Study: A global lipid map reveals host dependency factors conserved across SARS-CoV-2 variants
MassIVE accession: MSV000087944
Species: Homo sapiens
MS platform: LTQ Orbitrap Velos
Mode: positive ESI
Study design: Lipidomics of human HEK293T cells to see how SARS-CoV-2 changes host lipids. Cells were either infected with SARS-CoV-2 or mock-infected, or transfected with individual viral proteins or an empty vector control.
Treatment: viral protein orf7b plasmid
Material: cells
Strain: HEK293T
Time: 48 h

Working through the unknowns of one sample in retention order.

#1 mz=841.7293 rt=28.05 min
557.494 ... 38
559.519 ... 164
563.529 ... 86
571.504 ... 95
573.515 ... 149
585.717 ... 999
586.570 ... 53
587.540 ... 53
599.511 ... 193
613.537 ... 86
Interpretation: Composition C52H98NaO6+; not identified further. A better scan would help confirm this.

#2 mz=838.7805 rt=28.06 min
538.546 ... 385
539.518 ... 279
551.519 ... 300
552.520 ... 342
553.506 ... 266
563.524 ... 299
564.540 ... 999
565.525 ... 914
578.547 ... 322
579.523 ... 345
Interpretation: Tentative composition C52H102NO6+. What was isolated is the M+2 isotope of that ion.

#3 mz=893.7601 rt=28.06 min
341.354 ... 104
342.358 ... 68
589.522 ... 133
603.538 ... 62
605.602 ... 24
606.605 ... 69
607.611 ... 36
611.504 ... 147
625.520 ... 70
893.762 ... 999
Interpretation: Likely formula C56H102O6 ([M+Na]+, ion C56H102NaO6+).
Annotated peaks: 589.522: C38H69O4+; 603.538: C39H71O4+; 611.504: C38H68NaO4+; 625.520: C39H70NaO4+; 893.762: C56H102NaO6+ (precursor)

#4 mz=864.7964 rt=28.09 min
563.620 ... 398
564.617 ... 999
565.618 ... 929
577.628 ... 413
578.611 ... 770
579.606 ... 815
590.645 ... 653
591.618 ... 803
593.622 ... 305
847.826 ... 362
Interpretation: Tentative composition C54H104NO6+. What was isolated is the M+2 isotope of that ion.

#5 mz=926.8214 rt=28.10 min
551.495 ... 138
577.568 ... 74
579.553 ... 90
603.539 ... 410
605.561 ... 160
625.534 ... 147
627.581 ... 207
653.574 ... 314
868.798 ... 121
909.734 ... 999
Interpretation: Composition C59H108NO6+; not identified further.

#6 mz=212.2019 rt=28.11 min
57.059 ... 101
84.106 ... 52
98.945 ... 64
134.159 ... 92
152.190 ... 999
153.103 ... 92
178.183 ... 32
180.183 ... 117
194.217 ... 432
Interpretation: Tentative composition C13H26NO+. Much of the strong signal is not assigned to this ion.

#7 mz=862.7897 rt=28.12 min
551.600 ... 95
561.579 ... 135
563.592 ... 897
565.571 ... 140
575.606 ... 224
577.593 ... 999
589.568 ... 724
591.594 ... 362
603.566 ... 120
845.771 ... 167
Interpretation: Tentative composition C54H104NO6+.

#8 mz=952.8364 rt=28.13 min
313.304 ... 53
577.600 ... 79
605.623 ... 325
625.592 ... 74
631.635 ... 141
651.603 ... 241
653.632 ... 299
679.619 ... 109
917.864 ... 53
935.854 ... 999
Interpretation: Tentative composition C61H110NO6+.
